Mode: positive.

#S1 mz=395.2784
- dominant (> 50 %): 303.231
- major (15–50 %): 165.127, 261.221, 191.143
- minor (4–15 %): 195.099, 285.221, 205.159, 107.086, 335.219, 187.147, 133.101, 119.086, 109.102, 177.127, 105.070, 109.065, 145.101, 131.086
Fragments with one fitting formula: 165.127 C11H17O+, 133.101 C10H13+, 107.086 C8H11+. RT 4.5 min.

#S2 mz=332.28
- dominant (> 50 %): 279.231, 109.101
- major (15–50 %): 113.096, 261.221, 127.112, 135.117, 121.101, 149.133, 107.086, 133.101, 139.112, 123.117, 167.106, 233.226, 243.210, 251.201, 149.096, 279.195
Fragments with one fitting formula: 127.112 C8H15O+, 113.096 C7H13O+, 109.101 C8H13+. RT 4.4 min.

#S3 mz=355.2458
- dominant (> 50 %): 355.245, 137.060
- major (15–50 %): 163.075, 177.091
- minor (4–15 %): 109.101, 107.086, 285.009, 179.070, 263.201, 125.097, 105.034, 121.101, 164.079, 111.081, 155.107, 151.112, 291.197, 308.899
Fragments with one fitting formula: 125.097 C8H13O+, 109.101 C8H13+, 107.086 C8H11+. RT 4.4 min.

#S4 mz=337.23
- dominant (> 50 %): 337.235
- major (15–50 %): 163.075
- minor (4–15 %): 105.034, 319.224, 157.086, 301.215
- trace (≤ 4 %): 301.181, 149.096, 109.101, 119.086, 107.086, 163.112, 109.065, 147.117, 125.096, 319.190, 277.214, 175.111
Fragments with one fitting formula: 149.096 C10H13O+, 119.086 C9H11+, 109.101 C8H13+. RT 4.4 min.

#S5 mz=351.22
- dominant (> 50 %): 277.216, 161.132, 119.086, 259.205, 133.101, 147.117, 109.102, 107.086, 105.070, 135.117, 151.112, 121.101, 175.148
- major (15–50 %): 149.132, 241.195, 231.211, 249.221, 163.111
Fragments with one fitting formula: 161.132 C12H17+, 133.101 C10H13+, 119.086 C9H11+. RT 4.5 min.

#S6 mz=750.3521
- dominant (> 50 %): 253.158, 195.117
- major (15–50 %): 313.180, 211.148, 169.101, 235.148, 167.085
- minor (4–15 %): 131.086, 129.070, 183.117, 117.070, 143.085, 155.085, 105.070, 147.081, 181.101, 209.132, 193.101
Fragments with one fitting formula: 169.101 C13H13+, 131.086 C10H11+, 129.070 C10H9+. RT 4.5 min.

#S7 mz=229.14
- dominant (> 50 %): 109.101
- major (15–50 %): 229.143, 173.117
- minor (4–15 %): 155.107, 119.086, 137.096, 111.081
Fragments with one fitting formula: 155.107 C9H15O2+. RT 4.4 min.

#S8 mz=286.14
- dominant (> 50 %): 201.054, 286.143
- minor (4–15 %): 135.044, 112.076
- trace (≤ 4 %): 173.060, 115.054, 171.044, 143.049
Fragments with one fitting formula: 112.076 C6H10NO+. RT 4.4 min.

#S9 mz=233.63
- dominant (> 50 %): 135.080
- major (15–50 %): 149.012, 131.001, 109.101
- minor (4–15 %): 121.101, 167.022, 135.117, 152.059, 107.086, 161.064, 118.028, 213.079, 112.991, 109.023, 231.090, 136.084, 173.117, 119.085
Unassigned. RT 4.5 min.

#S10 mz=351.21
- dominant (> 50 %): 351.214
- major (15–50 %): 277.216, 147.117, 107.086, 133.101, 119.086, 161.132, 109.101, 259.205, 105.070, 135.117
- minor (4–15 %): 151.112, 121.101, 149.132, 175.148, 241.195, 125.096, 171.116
Fragments with one fitting formula: 147.117 C11H15+, 133.101 C10H13+, 107.086 C8H11+. RT 4.4 min.

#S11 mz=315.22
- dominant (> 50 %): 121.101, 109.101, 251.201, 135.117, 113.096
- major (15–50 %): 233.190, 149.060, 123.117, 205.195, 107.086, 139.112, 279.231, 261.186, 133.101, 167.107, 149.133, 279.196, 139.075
Fragments with one fitting formula: 135.117 C10H15+, 121.101 C9H13+, 109.101 C8H13+. RT 4.5 min.

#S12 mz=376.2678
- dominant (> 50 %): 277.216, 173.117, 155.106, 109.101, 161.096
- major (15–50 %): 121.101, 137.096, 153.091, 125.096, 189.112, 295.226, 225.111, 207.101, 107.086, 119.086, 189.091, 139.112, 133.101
Fragments with one fitting formula: 173.117 C9H17O3+, 121.101 C9H13+, 109.101 C8H13+. RT 4.4 min.

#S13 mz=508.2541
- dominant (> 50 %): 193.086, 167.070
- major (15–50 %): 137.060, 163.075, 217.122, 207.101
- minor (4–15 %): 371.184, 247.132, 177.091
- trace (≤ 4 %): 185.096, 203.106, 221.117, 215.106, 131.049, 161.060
Unknown. RT 4.4 min.

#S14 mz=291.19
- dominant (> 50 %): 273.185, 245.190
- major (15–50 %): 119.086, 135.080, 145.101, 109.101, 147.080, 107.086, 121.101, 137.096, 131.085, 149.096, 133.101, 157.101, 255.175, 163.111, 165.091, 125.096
Fragments with one fitting formula: 145.101 C11H13+, 119.086 C9H11+, 109.101 C8H13+. RT 4.4 min.

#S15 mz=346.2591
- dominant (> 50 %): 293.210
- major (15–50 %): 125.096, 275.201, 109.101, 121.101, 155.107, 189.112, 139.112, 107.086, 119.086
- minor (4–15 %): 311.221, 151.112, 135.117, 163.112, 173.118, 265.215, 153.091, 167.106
Fragments with one fitting formula: 125.096 C8H13O+, 121.101 C9H13+, 109.101 C8H13+. RT 4.4 min.

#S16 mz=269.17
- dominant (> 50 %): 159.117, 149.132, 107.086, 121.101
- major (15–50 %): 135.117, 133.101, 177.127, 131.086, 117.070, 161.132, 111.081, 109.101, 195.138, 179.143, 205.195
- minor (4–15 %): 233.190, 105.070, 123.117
Fragments with one fitting formula: 149.132 C11H17+, 121.101 C9H13+, 107.086 C8H11+. RT 4.5 min.

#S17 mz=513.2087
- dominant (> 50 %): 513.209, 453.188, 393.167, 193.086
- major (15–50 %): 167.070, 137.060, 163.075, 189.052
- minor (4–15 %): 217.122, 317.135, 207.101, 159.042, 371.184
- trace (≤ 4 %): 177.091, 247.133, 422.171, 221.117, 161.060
Not annotated. RT 4.4 min.

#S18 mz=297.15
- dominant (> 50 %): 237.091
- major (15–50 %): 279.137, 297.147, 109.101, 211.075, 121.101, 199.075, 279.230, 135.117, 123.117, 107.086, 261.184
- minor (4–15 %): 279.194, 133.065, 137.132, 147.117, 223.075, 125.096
Fragments with one fitting formula: 135.117 C10H15+, 121.101 C9H13+, 109.101 C8H13+. RT 4.4 min.

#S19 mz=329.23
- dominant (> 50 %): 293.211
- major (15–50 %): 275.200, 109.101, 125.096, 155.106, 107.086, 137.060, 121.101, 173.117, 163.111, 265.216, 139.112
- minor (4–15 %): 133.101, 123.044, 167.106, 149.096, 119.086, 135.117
Fragments with one fitting formula: 125.096 C8H13O+, 109.101 C8H13+, 107.086 C8H11+. RT 4.4 min.

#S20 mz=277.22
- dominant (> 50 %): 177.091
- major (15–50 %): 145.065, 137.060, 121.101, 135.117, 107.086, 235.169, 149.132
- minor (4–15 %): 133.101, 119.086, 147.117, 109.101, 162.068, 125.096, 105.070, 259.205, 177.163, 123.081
Unassigned. RT 4.3 min.

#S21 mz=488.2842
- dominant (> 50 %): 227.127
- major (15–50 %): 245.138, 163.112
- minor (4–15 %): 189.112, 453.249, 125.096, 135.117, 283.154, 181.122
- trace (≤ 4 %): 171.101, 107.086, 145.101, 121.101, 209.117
Fragments with one fitting formula: 135.117 C10H15+, 125.096 C8H13O+. RT 4.3 min.

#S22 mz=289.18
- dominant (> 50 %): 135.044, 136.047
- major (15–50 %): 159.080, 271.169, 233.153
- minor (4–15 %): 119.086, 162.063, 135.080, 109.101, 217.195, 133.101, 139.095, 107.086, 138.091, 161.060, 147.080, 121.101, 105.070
Fragments with one fitting formula: 133.101 C10H13+, 119.086 C9H11+, 109.101 C8H13+. RT 4.4 min.

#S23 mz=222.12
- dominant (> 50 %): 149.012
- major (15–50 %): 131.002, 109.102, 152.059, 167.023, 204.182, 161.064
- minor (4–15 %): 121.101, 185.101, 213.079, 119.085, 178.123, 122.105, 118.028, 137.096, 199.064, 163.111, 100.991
No annotation. RT 4.5 min.

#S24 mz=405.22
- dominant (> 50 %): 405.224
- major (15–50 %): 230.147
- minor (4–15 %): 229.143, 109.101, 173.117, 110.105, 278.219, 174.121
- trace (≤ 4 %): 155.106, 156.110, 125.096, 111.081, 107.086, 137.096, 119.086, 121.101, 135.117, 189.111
Fragments with one fitting formula: 125.096 C8H13O+, 111.081 C7H11O+, 109.101 C8H13+. RT 4.4 min.

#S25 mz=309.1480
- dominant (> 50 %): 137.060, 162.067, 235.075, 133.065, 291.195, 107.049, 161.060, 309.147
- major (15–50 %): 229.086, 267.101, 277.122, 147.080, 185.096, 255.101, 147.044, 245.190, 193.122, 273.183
Fragments with one fitting formula: 107.049 C7H7O+. RT 4.3 min.

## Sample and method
Organisms in the study include: Homo sapiens, Felis catus
Mass spectrometer: qExactive
Study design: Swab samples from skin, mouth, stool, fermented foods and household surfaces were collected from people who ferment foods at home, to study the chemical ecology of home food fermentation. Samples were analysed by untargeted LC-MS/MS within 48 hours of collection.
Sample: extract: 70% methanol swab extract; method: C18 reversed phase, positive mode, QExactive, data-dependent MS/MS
Dataset: Fermentation Festival Samples GNPS
Tags: Fermentation
